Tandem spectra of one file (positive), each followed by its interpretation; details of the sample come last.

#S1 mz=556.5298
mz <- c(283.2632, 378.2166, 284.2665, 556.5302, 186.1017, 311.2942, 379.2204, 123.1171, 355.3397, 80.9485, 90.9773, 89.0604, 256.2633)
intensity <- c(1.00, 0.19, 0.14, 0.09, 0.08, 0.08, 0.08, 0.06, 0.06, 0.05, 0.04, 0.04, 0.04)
ann <- c("C18H35O2+", NA, NA, "C34H70NO4+ (precursor)", NA, "C20H39O2+", NA, NA, NA, NA, NA, NA, NA)
Annotation: Ion formula probably C34H70NO4+. It comes off at 6.9 min.

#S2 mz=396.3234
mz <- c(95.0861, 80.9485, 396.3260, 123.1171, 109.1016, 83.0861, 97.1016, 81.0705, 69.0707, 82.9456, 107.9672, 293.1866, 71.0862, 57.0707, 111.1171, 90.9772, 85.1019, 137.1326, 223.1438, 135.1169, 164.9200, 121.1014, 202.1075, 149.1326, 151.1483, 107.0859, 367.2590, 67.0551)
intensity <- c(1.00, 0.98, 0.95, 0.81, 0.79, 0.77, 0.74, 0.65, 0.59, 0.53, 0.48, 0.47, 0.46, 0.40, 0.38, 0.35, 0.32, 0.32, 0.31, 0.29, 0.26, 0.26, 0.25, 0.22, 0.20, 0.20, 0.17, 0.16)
ann <- c("C7H11+", NA, "C25H43NNaO+ (precursor)", NA, "C8H13+", "C6H11+", "C7H13+", "C6H9+", "C5H9+", NA, NA, NA, "C5H11+", "C4H9+", "C8H15+", NA, "C6H13+", "C10H17+", NA, "C10H15+", NA, "C9H13+", NA, "C11H17+", "C11H19+", "C8H11+", NA, "C5H7+")
Annotation: [M+Na]+ of C25H43NO; a weak lead is n-benzyloctadecanamide, CCCCCCCCCCCCCCCCCC(=O)NCc1ccccc1 or something close to it. Class: Fatty Acyls. This ion alone may not settle the call. It comes off at 6.8 min.

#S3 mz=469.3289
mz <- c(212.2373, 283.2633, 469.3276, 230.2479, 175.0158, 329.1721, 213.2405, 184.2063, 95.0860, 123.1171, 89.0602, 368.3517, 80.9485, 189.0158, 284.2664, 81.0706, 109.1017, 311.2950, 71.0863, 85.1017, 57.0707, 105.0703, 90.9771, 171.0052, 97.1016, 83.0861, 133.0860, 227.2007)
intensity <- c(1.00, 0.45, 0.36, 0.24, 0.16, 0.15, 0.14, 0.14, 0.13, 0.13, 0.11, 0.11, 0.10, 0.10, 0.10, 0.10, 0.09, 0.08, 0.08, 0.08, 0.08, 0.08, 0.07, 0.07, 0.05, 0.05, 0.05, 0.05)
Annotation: Ion formula probably C28H46NaO4+. This ion alone may not settle the call. Much of the strong signal is not assigned to this ion. It comes off at 7.1 min.

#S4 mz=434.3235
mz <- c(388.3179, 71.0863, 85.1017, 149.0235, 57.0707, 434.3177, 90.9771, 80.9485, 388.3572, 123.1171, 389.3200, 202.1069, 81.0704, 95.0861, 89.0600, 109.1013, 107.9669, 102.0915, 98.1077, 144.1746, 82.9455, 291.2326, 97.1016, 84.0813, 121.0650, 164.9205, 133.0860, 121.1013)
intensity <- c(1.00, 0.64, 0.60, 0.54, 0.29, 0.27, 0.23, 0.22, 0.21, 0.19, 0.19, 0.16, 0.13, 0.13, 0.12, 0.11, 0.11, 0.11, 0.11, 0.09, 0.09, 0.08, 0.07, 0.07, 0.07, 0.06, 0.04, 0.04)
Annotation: Low-mass fragments fit 144.1746 C9H22N+, 121.0650 C8H9O+, 109.1013 C8H13+, 102.0915 C5H12NO+, 97.1016 C7H13+, 95.0861 C7H11+, 89.0600 C4H9O2+, 85.1017 C6H13+, 84.0813 C5H10N+, 81.0704 C6H9+, 71.0863 C5H11+, 57.0707 C4H9+. It comes off at 6.9 min.

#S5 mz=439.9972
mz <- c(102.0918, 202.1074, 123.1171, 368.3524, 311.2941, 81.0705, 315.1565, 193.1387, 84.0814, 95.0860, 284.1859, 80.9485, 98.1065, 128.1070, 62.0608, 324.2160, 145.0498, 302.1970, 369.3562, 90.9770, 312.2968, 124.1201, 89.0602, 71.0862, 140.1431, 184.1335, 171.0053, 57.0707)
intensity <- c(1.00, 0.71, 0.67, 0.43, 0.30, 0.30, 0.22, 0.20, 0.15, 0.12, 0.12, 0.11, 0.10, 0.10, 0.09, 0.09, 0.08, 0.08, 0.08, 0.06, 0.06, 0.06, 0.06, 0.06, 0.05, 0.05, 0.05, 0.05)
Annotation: Low-mass fragments fit 102.0918 C5H12NO+, 95.0860 C7H11+, 89.0602 C4H9O2+, 84.0814 C5H10N+, 81.0705 C6H9+, 71.0862 C5H11+, 62.0608 C2H8NO+, 57.0707 C4H9+. It comes off at 7.2 min.

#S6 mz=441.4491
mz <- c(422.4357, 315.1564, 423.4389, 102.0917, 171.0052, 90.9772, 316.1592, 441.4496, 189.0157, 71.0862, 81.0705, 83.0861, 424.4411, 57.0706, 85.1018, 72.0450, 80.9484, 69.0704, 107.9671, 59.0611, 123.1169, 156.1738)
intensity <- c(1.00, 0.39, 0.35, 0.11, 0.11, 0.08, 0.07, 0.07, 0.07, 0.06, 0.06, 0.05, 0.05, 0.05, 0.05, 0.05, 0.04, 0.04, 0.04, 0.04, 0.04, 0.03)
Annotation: Ion formula probably C28H58NO2+. The selected precursor is its M+1 isotope peak. It comes off at 6.9 min.

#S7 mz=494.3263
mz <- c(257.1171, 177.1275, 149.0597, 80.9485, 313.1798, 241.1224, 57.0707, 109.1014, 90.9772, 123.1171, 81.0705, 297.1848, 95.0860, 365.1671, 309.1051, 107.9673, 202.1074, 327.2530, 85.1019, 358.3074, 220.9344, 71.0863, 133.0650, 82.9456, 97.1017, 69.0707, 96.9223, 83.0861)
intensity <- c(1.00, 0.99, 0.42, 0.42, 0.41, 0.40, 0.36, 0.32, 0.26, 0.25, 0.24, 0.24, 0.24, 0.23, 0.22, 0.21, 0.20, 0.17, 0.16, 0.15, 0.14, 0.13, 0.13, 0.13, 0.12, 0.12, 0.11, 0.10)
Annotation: Candidate ion formulas, none certain: C31H44NO4+ 0.72. If C31H44NO4+: fragments: 327.2530 C19H35O4+, 313.1798 C20H25O3+, 297.1848 C20H25O2+, 257.1171 C16H17O3+, 241.1224 C16H17O2+, 202.1074 C9H16NO4+, 177.1275 C12H17O+, 149.0597 C9H9O2+, 133.0650 C9H9O+, 109.1014 C8H13+, 97.1017 C7H13+, 95.0860 C7H11+, 85.1019 C6H13+, 83.0861 C6H11+, 81.0705 C6H9+, 71.0863 C5H11+, 69.0707 C5H9+, 57.0707 C4H9+. It comes off at 6.8 min.

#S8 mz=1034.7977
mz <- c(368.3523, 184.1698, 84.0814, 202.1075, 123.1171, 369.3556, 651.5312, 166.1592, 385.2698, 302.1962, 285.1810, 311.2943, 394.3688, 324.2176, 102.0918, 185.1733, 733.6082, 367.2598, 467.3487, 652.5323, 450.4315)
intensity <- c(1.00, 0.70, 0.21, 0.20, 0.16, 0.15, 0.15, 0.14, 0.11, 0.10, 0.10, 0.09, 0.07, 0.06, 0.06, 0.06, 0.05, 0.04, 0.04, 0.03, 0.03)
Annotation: Low-mass fragments fit 166.1592 C11H20N+, 102.0918 C5H12NO+, 84.0814 C5H10N+. It comes off at 7.1 min.

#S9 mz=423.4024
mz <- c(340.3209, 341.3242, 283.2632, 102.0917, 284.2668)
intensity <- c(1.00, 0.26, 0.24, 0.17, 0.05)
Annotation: Ion formula C27H52NO2+; adduct and structure open. The selected precursor is its M+1 isotope peak. It comes off at 6.8 min.

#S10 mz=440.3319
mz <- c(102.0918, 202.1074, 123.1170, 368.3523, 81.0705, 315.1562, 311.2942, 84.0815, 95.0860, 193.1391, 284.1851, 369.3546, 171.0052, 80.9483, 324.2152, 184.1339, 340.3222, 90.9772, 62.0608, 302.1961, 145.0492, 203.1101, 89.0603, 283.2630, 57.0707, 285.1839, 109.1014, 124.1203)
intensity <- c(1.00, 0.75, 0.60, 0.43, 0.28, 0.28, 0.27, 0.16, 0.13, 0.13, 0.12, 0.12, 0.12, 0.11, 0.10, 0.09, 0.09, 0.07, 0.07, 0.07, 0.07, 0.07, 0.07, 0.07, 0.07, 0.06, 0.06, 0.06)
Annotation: Low-mass fragments fit 109.1014 C8H13+, 102.0918 C5H12NO+, 95.0860 C7H11+, 89.0603 C4H9O2+, 84.0815 C5H10N+, 81.0705 C6H9+, 62.0608 C2H8NO+, 57.0707 C4H9+. It comes off at 7.2 min.

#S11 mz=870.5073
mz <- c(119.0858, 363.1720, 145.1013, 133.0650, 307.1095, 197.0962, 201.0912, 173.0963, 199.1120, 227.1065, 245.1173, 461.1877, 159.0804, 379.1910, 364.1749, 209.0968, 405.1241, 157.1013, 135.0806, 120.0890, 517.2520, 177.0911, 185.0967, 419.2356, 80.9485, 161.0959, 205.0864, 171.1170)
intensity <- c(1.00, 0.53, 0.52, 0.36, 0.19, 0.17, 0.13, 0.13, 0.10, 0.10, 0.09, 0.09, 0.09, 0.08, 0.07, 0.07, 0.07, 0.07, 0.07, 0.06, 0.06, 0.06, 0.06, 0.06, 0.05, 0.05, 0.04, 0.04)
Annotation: Low-mass fragments fit 157.1013 C12H13+, 145.1013 C11H13+, 119.0858 C9H11+. It comes off at 7.2 min.

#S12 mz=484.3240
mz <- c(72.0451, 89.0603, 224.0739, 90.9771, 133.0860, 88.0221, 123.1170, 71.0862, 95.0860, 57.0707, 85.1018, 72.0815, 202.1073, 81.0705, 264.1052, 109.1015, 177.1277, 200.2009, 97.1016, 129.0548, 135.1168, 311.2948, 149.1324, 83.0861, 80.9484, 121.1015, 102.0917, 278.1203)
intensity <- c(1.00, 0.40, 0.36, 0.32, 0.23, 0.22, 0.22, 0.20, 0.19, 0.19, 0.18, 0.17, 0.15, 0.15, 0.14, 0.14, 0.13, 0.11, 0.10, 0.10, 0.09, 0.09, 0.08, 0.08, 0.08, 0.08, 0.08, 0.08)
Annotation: Low-mass fragments fit 149.1324 C11H17+, 135.1168 C10H15+, 121.1015 C9H13+, 109.1015 C8H13+, 102.0917 C5H12NO+, 97.1016 C7H13+, 95.0860 C7H11+, 89.0603 C4H9O2+, 85.1018 C6H13+, 83.0861 C6H11+, 81.0705 C6H9+, 72.0815 C4H10N+, 72.0451 C3H6NO+, 71.0862 C5H11+, 57.0707 C4H9+. It comes off at 7.0 min.

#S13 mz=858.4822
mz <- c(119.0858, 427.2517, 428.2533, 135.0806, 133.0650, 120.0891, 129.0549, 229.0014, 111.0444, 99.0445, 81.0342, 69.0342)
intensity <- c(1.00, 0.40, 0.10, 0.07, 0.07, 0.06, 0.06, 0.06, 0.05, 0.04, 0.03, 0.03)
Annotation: Low-mass fragments fit 129.0549 C6H9O3+, 119.0858 C9H11+, 111.0444 C6H7O2+. It comes off at 7.2 min.

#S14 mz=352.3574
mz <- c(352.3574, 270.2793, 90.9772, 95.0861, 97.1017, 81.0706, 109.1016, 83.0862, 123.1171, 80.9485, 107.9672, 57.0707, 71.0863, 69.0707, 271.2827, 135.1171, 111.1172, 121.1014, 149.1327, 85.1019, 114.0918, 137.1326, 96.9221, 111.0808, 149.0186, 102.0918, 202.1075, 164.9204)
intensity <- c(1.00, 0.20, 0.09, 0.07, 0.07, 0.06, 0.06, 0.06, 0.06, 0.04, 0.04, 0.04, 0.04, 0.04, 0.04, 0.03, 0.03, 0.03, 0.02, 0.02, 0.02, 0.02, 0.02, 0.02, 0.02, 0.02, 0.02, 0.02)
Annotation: Low-mass fragments fit 149.1327 C11H17+, 137.1326 C10H17+, 135.1171 C10H15+, 121.1014 C9H13+, 114.0918 C6H12NO+, 111.1172 C8H15+, 111.0808 C7H11O+, 109.1016 C8H13+, 102.0918 C5H12NO+, 97.1017 C7H13+, 95.0861 C7H11+, 85.1019 C6H13+, 83.0862 C6H11+, 81.0706 C6H9+, 71.0863 C5H11+, 69.0707 C5H9+, 57.0707 C4H9+. It comes off at 7.2 min.

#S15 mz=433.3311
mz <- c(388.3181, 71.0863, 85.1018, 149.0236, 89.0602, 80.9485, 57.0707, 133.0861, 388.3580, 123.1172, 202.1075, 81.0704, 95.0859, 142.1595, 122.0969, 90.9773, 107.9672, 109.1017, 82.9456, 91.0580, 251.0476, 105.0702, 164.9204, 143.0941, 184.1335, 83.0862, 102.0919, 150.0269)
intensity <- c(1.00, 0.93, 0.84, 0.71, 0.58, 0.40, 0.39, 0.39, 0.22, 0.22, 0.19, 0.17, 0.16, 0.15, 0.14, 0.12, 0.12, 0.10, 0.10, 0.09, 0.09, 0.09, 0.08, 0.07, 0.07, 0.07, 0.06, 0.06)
ann <- c(NA, "C5H11+", "C6H13+", "C8H5O3+", NA, NA, "C4H9+", NA, NA, NA, NA, "C6H9+", "C7H11+", NA, NA, NA, NA, "C8H13+", NA, NA, NA, "C8H9+", NA, NA, NA, "C6H11+", NA, NA)
Annotation: Ion formula C27H45O4+; adduct and structure open. It comes off at 7.0 min.
Chance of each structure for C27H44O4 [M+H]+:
- CC(CC(=O)OCC=CCO)C1CCC2C3CCC4CC(O)CCC4(C)C3CCC12C (0.06)
- Isolithocholic acid, acetate-methyl ester, COC(=O)CCC(C)C1CCC2C3CCC4CC(OC(C)=O)CCC4(C)C3CCC12C (0.05)
- CCC(C)C1CCC2C3C(OC(C)=O)CC4CC(OC(C)=O)CCC4(C)C3CCC12C (0.04)
- something else (0.85)

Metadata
Source: Mus musculus
Instrument: Q Exactive Plus
Study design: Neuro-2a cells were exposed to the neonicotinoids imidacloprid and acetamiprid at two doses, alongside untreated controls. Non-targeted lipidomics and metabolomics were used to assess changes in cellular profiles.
Treatment: imidacloprid
Material: cells
Strain: Neuro-2a
Title: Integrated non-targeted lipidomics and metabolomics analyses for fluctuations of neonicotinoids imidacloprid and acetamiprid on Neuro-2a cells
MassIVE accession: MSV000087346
